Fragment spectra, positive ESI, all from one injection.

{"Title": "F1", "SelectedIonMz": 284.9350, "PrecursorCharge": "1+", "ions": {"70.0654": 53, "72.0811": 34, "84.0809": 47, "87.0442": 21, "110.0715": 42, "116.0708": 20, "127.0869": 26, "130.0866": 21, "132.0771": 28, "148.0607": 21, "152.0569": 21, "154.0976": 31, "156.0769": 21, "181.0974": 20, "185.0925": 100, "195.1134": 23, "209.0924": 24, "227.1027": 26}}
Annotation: Fragments with one fitting formula: 84.0809 C5H10N+, 72.0811 C4H10N+, 70.0654 C4H8N+. Commonly read as 84.0809 (lysine or pipecolate immonium), 70.0654 (proline immonium), though other structures fit. No confident formula. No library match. Retention 0.2 min.

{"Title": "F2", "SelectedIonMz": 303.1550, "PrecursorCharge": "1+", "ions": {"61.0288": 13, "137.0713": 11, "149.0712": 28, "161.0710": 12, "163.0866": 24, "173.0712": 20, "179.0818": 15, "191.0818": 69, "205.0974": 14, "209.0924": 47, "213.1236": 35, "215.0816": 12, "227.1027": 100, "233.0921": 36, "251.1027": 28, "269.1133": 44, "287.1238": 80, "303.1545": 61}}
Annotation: Ranked ion formulas (unconfirmed): C13H23N2O6+ (96% of fragment height). If right, neutral C13H22N2O6, [M+H]+. Assuming C13H23N2O6+: assigned ions: 287.1238 C12H19N2O6+, 269.1133 C12H17N2O5+, 251.1027 C12H15N2O4+, 233.0921 C12H13N2O3+, 227.1027 C10H15N2O4+, 215.0816 C12H11N2O2+, 213.1236 C10H17N2O3+, 209.0924 C10H13N2O3+, 205.0974 C11H13N2O2+, 191.0818 C10H11N2O2+, 173.0712 C10H9N2O+, 163.0866 C9H11N2O+, 161.0710 C9H9N2O+, 149.0712 C8H9N2O+, 137.0713 C7H9N2O+, 61.0288 C2H5O2+. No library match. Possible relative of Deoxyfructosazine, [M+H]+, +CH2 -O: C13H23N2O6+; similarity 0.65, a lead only. Retention 0.3 min.

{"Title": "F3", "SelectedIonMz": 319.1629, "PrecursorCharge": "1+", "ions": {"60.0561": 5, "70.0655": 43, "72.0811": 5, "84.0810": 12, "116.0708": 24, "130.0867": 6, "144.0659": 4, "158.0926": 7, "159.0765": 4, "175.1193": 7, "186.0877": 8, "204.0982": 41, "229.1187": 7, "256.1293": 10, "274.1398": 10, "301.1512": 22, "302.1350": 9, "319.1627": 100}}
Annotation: Ion C12H23N4O6+, likely [M+H]+ of C12H22N4O6; structure open. (p = 0.73). Retention 0.3 min.
Peak formulas, by exact mass: 70.0655: C4H8N+ | 72.0811: C4H10N+ | 84.0810: C5H10N+ | 116.0708: C5H10NO2+ | 130.0867: C6H12NO2+ | 144.0659: C6H10NO3+ | 158.0926: C6H12N3O2+ | 159.0765: C6H11N2O3+ | 175.1193: C6H15N4O2+ | 186.0877: C7H12N3O3+ | 204.0982: C7H14N3O4+ | 229.1187: C10H17N2O4+ | 256.1293: C11H18N3O4+ | 274.1398: C11H20N3O5+ | 301.1512: C12H21N4O5+ | 302.1350: C12H20N3O6+ | 319.1627: precursor

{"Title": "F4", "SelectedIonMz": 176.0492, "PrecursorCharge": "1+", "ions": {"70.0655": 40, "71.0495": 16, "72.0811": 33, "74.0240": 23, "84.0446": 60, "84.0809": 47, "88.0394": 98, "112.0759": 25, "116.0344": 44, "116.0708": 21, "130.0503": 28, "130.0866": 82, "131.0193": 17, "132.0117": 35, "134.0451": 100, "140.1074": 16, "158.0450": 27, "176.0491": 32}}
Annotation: Fragments with one fitting formula: 116.0708 C5H10NO2+, 112.0759 C6H10NO+, 88.0394 C3H6NO2+, 84.0809 C5H10N+, 84.0446 C4H6NO+, 74.0240 C2H4NO2+, 72.0811 C4H10N+, 71.0495 C4H7O+, 70.0655 C4H8N+. Commonly read as 84.0809 (lysine or pipecolate immonium), 84.0446 (glutamate or glutamine fragment), 70.0655 (proline immonium), though other structures fit. No confident formula. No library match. Retention 0.3 min.

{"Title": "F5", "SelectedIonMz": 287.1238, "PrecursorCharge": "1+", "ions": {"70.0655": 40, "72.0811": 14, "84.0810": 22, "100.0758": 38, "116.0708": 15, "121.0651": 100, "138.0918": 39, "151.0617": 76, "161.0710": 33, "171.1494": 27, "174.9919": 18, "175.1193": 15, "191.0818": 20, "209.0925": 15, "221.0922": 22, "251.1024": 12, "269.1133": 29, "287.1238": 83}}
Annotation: Tentative composition C12H19N2O6+. (p = 0.78). Retention 0.4 min.
Peak formulas, by exact mass: 70.0655: C4H8N+ | 72.0811: C4H10N+ | 84.0810: C5H10N+ | 100.0758: C5H10NO+ | 116.0708: C5H10NO2+ | 121.0651: C8H9O+ | 138.0918: C8H12NO+ | 161.0710: C9H9N2O+ | 171.1494: C9H19N2O+ | 191.0818: C10H11N2O2+ | 209.0925: C10H13N2O3+ | 221.0922: C11H13N2O3+ | 251.1024: C12H15N2O4+ | 269.1133: C12H17N2O5+ | 287.1238: precursor
Candidates for C12H20N2O7 [M+H-H2O]+, with the chance of each: Deoxyfructosazine, OCC(O)C(O)Cc1cnc(C(O)C(O)C(O)CO)cn1 (0.10) | other (0.90)

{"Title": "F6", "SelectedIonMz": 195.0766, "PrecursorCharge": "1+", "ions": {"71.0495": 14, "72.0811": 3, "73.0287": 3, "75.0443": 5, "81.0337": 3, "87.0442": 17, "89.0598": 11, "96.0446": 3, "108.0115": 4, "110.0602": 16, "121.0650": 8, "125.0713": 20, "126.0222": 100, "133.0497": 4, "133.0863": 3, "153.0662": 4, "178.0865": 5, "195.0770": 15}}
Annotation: Ion C9H11N2O3+, likely [M+H]+ of C9H10N2O3; structure open. This scan alone may not settle the call. (p = 0.76). Retention 0.4 min.
Peak formulas, by exact mass: 71.0495: C4H7O+ | 75.0443: C3H7O2+ | 87.0442: C4H7O2+ | 110.0602: C6H8NO+ | 121.0650: C8H9O+ | 125.0713: C6H9N2O+ | 195.0770: precursor

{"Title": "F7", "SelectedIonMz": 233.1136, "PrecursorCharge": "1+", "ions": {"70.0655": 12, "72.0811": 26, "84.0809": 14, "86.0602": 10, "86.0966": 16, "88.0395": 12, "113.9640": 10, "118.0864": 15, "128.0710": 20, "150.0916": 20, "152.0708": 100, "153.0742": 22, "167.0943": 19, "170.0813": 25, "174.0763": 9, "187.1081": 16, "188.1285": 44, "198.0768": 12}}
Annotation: Tentative composition C9H17N2O5+. (p = 0.80). Retention 0.4 min.
Peak formulas, by exact mass: 70.0655: C4H8N+ | 72.0811: C4H10N+ | 84.0809: C5H10N+ | 86.0602: C4H8NO+ | 86.0966: C5H12N+ | 88.0395: C3H6NO2+ | 118.0864: C5H12NO2+ | 128.0710: C6H10NO2+ | 152.0708: C8H10NO2+ | 170.0813: C8H12NO3+ | 174.0763: C7H12NO4+ | 187.1081: C8H15N2O3+ | 198.0768: C9H12NO4+

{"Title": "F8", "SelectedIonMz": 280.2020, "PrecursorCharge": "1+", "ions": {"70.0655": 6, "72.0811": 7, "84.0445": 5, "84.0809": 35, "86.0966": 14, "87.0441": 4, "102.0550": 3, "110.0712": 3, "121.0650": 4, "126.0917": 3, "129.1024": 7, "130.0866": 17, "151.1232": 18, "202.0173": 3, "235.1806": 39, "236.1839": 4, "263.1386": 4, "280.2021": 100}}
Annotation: Mass differences fit CH3NO to 235.1806. Fragments with one fitting formula: 151.1232 C9H15N2+, 130.0866 C6H12NO2+, 129.1024 C6H13N2O+, 126.0917 C7H12NO+, 121.0650 C8H9O+, 110.0712 C5H8N3+, 102.0550 C4H8NO2+, 87.0441 C4H7O2+, 86.0966 C5H12N+, 84.0809 C5H10N+, 84.0445 C4H6NO+, 72.0811 C4H10N+, 70.0655 C4H8N+. Commonly read as 86.0966 (leucine or isoleucine immonium), 84.0809 (lysine or pipecolate immonium), 70.0655 (proline immonium), though other structures fit. Ranked ion formulas (unconfirmed): C15H26N3O2+ (84% of fragment height). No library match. Retention 0.5 min.

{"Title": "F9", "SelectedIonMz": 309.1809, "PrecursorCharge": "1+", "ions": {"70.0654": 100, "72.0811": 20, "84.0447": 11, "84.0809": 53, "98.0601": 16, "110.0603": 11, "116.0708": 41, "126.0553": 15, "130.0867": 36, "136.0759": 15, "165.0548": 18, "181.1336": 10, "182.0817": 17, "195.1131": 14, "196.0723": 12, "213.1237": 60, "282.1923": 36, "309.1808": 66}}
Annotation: Tentative composition C16H25N2O4+. (p = 0.69). Retention 0.6 min.
Peak formulas, by exact mass: 70.0654: C4H8N+ | 72.0811: C4H10N+ | 84.0447: C4H6NO+ | 84.0809: C5H10N+ | 98.0601: C5H8NO+ | 110.0603: C6H8NO+ | 116.0708: C5H10NO2+ | 126.0553: C6H8NO2+ | 130.0867: C6H12NO2+ | 136.0759: C8H10NO+ | 165.0548: C9H9O3+ | 181.1336: C10H17N2O+ | 182.0817: C9H12NO3+ | 195.1131: C10H15N2O2+ | 196.0723: C10H12O4+• | 213.1237: C10H17N2O3+ | 309.1808: precursor

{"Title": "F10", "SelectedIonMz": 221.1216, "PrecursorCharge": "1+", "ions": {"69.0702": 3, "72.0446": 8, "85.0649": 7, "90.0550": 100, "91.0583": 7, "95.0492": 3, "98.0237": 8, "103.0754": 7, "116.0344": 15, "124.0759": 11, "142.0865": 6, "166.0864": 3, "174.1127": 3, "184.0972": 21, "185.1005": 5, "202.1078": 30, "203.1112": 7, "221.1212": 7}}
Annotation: Likely pantothenic acid, CC(C)(CO)C(O)C(=O)NCCC(=O)O (C9H17NO5, [M+H]+). What was isolated is the M+1 isotope of that ion. (p = 0.81). Retention 0.6 min.

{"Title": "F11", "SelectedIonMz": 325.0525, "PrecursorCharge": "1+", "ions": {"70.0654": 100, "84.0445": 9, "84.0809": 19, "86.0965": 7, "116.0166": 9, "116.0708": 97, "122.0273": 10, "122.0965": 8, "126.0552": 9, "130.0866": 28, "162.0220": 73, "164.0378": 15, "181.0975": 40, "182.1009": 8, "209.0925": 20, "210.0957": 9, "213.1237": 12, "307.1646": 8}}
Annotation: Likely N,N'-Diacetyl-L-cystine, CC(=O)NC(CSSCC(NC(C)=O)C(=O)O)C(=O)O (C10H16N2O6S2, [M+H]+). Likely class: Carboxylic acids and derivatives. This scan alone may not settle the call. (p = 0.85). Retention 0.7 min.
Peak formulas, by exact mass: 70.0654: C4H8N+ | 84.0445: C4H6NO+ | 84.0809: C5H10N+ | 86.0965: C5H12N+ | 116.0166: C4H6NOS+ | 116.0708: C5H10NO2+ | 122.0273: C3H8NO2S+ | 122.0965: C8H12N+ | 126.0552: C6H8NO2+ | 130.0866: C6H12NO2+ | 162.0220: C5H8NO3S+ from *SCC(NC(C)=O)C(=O)O | 164.0378: C5H10NO3S+ from *SCC(NC(C)=O)C(=O)O | 181.0975: C9H13N2O2+ | 209.0925: C10H13N2O3+ | 213.1237: C10H17N2O3+
Candidates for C10H16N2O6S2 [M+H]+, with the chance of each: N,N'-Diacetyl-L-cystine, CC(=O)NC(CSSCC(NC(C)=O)C(=O)O)C(=O)O (0.85) | other (0.15)

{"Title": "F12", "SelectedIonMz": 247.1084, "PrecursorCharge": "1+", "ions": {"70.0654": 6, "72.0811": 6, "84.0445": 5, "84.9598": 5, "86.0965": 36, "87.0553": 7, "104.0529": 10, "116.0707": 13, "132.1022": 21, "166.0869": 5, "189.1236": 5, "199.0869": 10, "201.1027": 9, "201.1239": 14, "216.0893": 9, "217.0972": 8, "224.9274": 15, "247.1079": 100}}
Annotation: Mass differences fit CH2O to 217.0972, CH2O2 to 201.1027. Fragments with one fitting formula: 166.0869 C9H12NO2+, 87.0553 C3H7N2O+, 84.0445 C4H6NO+, 72.0811 C4H10N+, 70.0654 C4H8N+. Commonly read as 70.0654 (proline immonium), though other structures fit. No confident formula. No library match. Retention 0.8 min.

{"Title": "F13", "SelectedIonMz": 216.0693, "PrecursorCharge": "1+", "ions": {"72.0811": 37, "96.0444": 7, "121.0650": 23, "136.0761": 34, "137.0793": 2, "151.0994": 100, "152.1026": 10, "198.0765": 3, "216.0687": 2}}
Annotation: Ion C9H14NO3S+, likely [M+H]+ of C9H13NO3S; structure open. (p = 0.82). Retention 0.9 min.
Peak formulas, by exact mass: 72.0811: C4H10N+ | 96.0444: C5H6NO+ | 121.0650: C8H9O+ | 136.0761: C8H10NO+ | 151.0994: C9H13NO+• | 216.0687: precursor
Candidates for C9H13NO3S [M+H]+, with the chance of each: (4-methoxy-3,5-dimethyl-2-pyridinyl)methanesulfinic acid, COc1c(C)cnc(CS(=O)O)c1C (0.10) | other (0.90)

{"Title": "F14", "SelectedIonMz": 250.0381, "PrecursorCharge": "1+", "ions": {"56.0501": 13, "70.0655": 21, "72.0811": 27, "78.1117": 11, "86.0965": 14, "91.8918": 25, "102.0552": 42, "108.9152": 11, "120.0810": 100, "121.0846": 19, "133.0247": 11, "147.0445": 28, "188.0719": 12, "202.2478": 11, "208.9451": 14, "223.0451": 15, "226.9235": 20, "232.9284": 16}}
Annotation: Fragments with one fitting formula: 102.0552 C4H8NO2+, 72.0811 C4H10N+, 70.0655 C4H8N+, 56.0501 C3H6N+. Commonly read as 70.0655 (proline immonium), though other structures fit. Ranked ion formulas (unconfirmed): C8H12NO6S+ (38% of fragment height). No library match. Retention 1.1 min.

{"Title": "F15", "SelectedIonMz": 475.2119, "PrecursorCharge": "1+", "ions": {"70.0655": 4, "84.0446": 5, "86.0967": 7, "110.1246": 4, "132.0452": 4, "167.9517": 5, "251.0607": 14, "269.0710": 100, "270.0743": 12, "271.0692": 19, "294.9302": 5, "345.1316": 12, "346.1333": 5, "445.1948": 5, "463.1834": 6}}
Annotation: Fragments with one fitting formula: 86.0967 C5H12N+. Ranked ion formulas (unconfirmed): C21H35N2O8S+ (81% of fragment height). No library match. Retention 1.2 min.

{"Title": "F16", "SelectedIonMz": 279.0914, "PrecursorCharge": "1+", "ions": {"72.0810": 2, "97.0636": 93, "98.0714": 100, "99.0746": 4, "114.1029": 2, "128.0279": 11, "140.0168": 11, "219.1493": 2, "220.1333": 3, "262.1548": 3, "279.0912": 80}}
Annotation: Tentative composition C12H15N4O2S+. (p = 0.76). Retention 1.3 min.
Peak formulas, by exact mass: 98.0714: C4H8N3+ | 128.0279: C4H6N3S+ | 140.0168: C6H6NOS+ | 279.0912: precursor

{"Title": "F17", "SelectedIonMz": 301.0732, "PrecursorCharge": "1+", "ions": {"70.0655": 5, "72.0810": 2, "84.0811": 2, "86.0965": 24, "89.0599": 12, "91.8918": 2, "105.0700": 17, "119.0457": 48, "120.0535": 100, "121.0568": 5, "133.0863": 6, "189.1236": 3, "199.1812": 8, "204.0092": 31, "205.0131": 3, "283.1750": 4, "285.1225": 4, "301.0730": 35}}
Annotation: Tentative composition C12H14N4NaO2S+. Another ion of the same compound would help confirm this. (p = 0.75). Retention 1.3 min.
Peak formulas, by exact mass: 70.0655: C4H8N+ | 105.0700: C8H9+ | 120.0535: C4H7N3Na+ | 204.0092: C8H7NNaO2S+ | 301.0730: precursor

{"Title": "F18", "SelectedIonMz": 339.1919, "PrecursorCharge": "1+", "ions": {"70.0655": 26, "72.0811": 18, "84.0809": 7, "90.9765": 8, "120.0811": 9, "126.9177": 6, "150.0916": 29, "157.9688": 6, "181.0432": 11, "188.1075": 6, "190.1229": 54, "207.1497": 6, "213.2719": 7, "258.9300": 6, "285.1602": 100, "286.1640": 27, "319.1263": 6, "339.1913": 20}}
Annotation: Mass differences fit 3 H2O to 285.1602. Ranked ion formulas (unconfirmed): C17H27N2O5+ (67% of fragment height). Assuming C17H27N2O5+: main product ions: 285.1602 C17H21N2O2+, 207.1497 C12H19N2O+, 190.1229 C12H16NO+, 188.1075 C12H14NO+, 150.0916 C9H12NO+, 120.0811 C8H10N+, 84.0809 C5H10N+, 72.0811 C4H10N+, 70.0655 C4H8N+. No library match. Retention 1.3 min.

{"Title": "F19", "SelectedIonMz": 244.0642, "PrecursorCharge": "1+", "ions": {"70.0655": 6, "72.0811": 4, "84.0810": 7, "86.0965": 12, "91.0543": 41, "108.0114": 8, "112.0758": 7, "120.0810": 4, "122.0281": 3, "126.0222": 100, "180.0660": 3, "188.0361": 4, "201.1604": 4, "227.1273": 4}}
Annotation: Tentatively phenylacetyltaurine, O=C(Cc1ccccc1)NCCS(=O)(=O)O (C10H13NO4S, [M+H]+). (p = 0.66). Retention 1.4 min.
Peak formulas, by exact mass: 70.0655: C4H8N+ | 84.0810: C5H10N+ | 91.0543: C7H7+ | 108.0114: C2H6NO2S+ | 112.0758: C6H10NO+ | 126.0222: C2H8NO3S+
Candidates for C10H13NO4S [M+H]+, with the chance of each: phenylacetyltaurine, O=C(Cc1ccccc1)NCCS(=O)(=O)O (0.66) | other (0.34)

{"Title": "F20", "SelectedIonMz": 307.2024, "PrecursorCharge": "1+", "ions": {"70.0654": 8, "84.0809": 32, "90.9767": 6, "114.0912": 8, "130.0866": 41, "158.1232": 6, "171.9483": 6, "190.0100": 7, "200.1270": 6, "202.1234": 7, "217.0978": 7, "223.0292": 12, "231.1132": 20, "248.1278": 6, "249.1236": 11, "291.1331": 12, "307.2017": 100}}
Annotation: Tentative composition C17H27N2O3+. The call may need more than this one scan. (p = 0.54). Retention 1.5 min.
Peak formulas, by exact mass: 70.0654: C4H8N+ | 84.0809: C5H10N+ | 114.0912: C6H12NO+ | 130.0866: C6H12NO2+ | 202.1234: C13H16NO+ | 248.1278: C14H18NO3+ | 249.1236: C13H17N2O3+ | 307.2017: precursor

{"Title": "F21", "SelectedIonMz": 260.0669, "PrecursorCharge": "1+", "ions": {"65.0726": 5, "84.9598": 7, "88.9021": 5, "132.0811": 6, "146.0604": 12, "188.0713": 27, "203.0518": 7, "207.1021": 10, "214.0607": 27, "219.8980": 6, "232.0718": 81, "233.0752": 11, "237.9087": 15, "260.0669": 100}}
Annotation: Tentative composition C12H10N3O4+. (p = 0.86). Retention 1.6 min.
Peak formulas, by exact mass: 132.0811: C9H10N+ | 146.0604: C9H8NO+ | 188.0713: C11H10NO2+ | 214.0607: C11H8N3O2+ | 232.0718: C11H10N3O3+ | 260.0669: precursor

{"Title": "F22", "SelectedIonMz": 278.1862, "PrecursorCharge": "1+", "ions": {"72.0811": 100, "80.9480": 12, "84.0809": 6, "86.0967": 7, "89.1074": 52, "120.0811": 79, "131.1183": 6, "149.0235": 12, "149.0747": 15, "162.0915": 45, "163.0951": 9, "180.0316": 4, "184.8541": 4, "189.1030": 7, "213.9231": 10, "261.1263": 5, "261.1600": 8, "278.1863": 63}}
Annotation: Likely 2-acetamido-N-(4-aminobutyl)-3-phenylpropanamide, CC(=O)NC(Cc1ccccc1)C(=O)NCCCCN (C15H23N3O2, [M+H]+). Likely class: Carboxylic acids and derivatives. (p = 0.73). Retention 1.7 min.
Peak formulas, by exact mass: 72.0811: C4H10N+ from *CCCCN | 84.0809: C5H10N+ | 86.0967: C5H12N+ | 89.1074: C4H13N2+ from *NCCCCN | 120.0811: C8H10N+ phenylalanine immonium | 131.1183: C6H15N2O+ | 162.0915: C10H12NO+ from *C(Cc1ccccc1)NC(C)=O | 189.1030: C11H13N2O+ | 261.1600: C15H21N2O2+ | 278.1863: precursor
Candidates for C15H23N3O2 [M+H]+, with the chance of each: 2-acetamido-N-(4-aminobutyl)-3-phenylpropanamide, CC(=O)NC(Cc1ccccc1)C(=O)NCCCCN (0.73) | other (0.27)

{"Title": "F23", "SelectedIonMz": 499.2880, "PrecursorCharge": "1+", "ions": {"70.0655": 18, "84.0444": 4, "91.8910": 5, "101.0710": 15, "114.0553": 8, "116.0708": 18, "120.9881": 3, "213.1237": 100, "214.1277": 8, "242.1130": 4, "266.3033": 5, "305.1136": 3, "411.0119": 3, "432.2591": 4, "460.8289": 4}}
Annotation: Tentative composition C22H39N6O7+. Another ion of the same compound would help confirm this. (p = 0.76). Retention 1.8 min.
Peak formulas, by exact mass: 70.0655: C4H8N+ | 84.0444: C4H6NO+ | 101.0710: C4H9N2O+ | 114.0553: C5H8NO2+ | 116.0708: C5H10NO2+ | 213.1237: C10H17N2O3+ | 242.1130: C10H16N3O4+

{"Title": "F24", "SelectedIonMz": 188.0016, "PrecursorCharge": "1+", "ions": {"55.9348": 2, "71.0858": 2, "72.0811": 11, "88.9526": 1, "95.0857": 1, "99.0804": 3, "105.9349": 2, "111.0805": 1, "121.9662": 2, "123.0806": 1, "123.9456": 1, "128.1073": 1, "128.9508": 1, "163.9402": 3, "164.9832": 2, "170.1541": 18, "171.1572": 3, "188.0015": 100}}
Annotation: No confident formula. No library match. Retention 1.9 min.

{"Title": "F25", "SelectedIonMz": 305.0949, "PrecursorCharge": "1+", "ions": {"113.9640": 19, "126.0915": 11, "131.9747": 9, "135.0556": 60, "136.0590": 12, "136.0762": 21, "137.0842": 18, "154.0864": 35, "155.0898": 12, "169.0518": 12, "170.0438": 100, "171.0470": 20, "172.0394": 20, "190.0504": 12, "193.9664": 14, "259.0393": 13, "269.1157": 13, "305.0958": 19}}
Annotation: Fragments with one fitting formula: 154.0864 C8H12NO2+, 136.0762 C8H10NO+, 126.0915 C7H12NO+. Commonly read as 136.0762 (tyrosine immonium), though other structures fit. No confident formula. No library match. Retention 1.9 min.

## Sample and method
Species: Homo sapiens
Acquired on: Q Exactive
Preparation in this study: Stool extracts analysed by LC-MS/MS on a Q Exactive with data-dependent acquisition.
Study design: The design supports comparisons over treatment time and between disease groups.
Run details: material: feces; clinical group: Crohn's disease; time: week 2
Dataset: Untargeted Metabolomics Samples UCSD
Tags: untargeted metabolomics, LCMS
Accession: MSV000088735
